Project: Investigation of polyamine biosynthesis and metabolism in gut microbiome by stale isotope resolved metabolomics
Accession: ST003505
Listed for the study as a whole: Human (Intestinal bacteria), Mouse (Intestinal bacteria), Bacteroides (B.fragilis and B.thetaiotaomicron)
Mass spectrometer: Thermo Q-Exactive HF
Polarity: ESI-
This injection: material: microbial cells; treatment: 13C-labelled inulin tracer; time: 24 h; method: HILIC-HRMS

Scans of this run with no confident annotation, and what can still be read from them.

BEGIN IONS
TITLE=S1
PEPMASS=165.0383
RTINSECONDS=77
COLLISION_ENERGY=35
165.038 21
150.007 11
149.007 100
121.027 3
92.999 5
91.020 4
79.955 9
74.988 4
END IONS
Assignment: Tentative formulas, best first: C9H9OS- (50% of fragment height).

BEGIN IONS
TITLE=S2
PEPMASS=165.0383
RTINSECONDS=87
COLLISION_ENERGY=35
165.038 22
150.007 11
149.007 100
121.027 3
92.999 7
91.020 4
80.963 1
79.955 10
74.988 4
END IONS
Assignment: Tentative formulas, best first: C9H9OS- (46% of fragment height).

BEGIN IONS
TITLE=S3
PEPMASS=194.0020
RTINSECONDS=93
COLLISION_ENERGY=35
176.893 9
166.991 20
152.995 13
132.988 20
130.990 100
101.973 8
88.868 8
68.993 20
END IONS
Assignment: Neutral losses: HCN to 166.991. Tentative formulas, best first: C9H5ClNO2- (41% of fragment height).

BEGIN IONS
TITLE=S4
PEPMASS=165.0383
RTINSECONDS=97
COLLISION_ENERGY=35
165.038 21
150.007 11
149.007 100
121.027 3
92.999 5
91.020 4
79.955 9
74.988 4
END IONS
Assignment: Tentative formulas, best first: C9H9OS- (49% of fragment height).

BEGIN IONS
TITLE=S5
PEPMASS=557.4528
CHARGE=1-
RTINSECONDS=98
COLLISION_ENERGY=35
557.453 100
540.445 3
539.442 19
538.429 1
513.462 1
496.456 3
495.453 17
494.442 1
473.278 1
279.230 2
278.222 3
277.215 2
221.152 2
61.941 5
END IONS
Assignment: Tentative formulas, best first: C31H61N2O6- (43% of fragment height). Assuming C31H61N2O6-: fragments: 539.442 C31H59N2O5-, 495.453 C30H59N2O3-, 279.230 C13H31N2O4-, 277.215 C13H29N2O4-.

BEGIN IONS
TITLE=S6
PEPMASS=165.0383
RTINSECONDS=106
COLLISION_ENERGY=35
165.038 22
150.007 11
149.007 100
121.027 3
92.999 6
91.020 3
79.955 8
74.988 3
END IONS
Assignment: Tentative formulas, best first: C9H9OS- (50% of fragment height).

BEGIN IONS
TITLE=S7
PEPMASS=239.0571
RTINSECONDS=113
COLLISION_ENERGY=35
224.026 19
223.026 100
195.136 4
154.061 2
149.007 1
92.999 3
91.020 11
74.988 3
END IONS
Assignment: Tentative formulas, best first: C9H11ClF3N2- (64% of fragment height); C12H7N4O2- (59% of fragment height). The first would be C9H12ClF3N2 as [M-H]-.

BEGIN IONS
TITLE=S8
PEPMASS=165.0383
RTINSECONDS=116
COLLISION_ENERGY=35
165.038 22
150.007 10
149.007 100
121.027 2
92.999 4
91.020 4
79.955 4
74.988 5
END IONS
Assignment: Tentative formulas, best first: C9H9OS- (53% of fragment height). The first would be C9H10OS as [M-H]-.

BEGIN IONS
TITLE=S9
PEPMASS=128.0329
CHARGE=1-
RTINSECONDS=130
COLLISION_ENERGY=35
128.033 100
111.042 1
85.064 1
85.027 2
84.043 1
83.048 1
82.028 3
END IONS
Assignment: Neutral losses: HNCO to 85.027, CO2 to 84.043, CH2O2 to 82.028.

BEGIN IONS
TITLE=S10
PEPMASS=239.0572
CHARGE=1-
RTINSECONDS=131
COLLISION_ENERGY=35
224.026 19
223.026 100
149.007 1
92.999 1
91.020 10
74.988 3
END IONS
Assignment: Tentative formulas, best first: C9H11ClF3N2- (69% of fragment height); C12H7N4O2- (66% of fragment height). The first would be C9H12ClF3N2 as [M-H]-.

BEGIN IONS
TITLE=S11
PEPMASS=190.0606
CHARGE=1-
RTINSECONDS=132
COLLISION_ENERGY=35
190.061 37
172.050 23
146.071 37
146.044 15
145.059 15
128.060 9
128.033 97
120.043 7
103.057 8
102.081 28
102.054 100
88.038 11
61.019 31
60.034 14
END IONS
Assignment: Neutral losses: H2O to 172.050, CO2 to 146.071, C5H7NO3 to 61.019.

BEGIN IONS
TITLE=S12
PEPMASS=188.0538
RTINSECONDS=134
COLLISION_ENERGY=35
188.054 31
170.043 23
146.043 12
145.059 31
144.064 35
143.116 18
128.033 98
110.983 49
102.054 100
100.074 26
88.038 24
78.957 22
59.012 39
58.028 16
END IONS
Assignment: Neutral losses: CO2 to 144.064, C2H4O2 to 128.033, C3H2O3 to 102.054, C5H7NO3 to 59.012.

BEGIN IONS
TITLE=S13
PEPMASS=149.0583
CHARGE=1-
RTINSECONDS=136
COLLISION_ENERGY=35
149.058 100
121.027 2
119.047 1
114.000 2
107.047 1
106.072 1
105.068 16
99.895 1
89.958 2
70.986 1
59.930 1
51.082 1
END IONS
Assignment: Neutral losses: C2H4 to 121.027, CO2 to 105.068.

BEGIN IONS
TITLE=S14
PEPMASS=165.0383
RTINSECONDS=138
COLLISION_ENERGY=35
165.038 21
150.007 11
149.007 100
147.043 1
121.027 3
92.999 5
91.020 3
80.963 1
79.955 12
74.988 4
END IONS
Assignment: Tentative formulas, best first: C9H9OS- (44% of fragment height).

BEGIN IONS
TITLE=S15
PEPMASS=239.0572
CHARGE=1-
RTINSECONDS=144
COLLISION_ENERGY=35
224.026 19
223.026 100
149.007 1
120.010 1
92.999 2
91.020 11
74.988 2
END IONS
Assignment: Tentative formulas, best first: C9H11ClF3N2- (64% of fragment height); C12H7N4O2- (70% of fragment height). The first would be C9H12ClF3N2 as [M-H]-.

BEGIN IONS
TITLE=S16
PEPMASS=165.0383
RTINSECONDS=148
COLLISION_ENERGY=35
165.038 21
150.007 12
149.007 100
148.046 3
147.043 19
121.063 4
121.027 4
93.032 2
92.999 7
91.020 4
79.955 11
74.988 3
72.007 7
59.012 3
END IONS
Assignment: Tentative formulas, best first: C9H9OS- (27% of fragment height).

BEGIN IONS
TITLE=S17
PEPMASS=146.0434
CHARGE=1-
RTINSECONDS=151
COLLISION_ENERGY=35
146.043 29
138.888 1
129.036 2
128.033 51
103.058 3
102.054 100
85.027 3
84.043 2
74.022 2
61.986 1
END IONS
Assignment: Neutral losses: H2O to 128.033, CO2 to 102.054.

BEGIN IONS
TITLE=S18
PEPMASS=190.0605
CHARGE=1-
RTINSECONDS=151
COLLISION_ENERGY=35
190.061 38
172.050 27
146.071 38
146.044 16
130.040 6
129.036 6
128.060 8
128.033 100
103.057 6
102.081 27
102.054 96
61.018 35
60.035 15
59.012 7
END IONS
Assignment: Neutral losses: H2O to 172.050, CO2 to 146.071, C5H7NO3 to 61.018.

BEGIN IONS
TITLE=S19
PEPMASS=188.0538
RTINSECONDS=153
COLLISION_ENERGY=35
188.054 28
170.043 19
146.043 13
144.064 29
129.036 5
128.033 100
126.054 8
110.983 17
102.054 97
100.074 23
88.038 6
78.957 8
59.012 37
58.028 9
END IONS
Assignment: Neutral losses: CO2 to 144.064, C2H4O2 to 128.033, C3H2O3 to 102.054, C5H7NO3 to 59.012.

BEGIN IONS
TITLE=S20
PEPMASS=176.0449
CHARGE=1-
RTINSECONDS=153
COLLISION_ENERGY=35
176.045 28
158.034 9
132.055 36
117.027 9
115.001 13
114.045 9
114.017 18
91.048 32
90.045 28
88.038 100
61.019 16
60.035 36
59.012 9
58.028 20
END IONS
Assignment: Neutral losses: CO2 to 132.055, C3H2O3 to 90.045.

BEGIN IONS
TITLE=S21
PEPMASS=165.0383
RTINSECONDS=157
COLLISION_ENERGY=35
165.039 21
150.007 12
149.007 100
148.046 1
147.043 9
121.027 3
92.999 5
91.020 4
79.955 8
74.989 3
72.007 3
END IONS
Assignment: Tentative formulas, best first: C9H9OS- (40% of fragment height).

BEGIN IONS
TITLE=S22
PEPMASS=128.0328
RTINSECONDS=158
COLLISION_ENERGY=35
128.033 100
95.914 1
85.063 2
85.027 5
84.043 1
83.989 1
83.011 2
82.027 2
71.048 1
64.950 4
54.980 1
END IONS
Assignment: Neutral losses: HNCO to 85.027, CO2 to 84.043, CH3NO to 83.011, CH2O2 to 82.027.

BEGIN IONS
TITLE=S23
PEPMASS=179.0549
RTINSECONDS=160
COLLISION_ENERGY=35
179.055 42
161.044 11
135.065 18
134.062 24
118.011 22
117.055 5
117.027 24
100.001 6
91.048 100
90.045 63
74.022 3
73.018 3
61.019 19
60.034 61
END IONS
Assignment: Neutral losses: H2O to 161.044, CO2 to 135.065.

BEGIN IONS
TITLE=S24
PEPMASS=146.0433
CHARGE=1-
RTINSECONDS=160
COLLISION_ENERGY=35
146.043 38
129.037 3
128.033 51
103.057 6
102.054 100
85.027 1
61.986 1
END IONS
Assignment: Neutral losses: H2O to 128.033, CO2 to 102.054.

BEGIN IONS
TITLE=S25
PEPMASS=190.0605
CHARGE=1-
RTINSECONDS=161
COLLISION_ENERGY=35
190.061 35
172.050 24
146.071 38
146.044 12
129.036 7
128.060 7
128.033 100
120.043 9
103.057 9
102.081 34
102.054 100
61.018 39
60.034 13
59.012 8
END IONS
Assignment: Neutral losses: H2O to 172.050, CO2 to 146.071, C5H7NO3 to 61.018.

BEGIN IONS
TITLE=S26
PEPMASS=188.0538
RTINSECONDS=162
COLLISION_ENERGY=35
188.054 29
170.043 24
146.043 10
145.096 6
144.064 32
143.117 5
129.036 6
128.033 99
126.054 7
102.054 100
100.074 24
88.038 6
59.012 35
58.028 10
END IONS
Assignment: Neutral losses: CO2 to 144.064, C2H4O2 to 128.033, C3H2O3 to 102.054, C5H7NO3 to 59.012.

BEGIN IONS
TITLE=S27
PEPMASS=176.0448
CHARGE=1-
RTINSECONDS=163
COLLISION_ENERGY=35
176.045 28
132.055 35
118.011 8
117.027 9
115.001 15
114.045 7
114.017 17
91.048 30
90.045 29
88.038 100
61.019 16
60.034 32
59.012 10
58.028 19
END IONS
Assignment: Neutral losses: CO2 to 132.055, C3H2O3 to 90.045.

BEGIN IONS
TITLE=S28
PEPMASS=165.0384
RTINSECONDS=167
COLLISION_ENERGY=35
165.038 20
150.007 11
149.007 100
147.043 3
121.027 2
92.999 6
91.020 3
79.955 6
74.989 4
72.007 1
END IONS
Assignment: Tentative formulas, best first: C9H9OS- (45% of fragment height).

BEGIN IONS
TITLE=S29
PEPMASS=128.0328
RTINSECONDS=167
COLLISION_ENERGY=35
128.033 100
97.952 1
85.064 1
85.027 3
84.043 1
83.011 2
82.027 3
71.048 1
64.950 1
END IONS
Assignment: Neutral losses: HNCO to 85.027, CO2 to 84.043, CH3NO to 83.011, CH2O2 to 82.027.
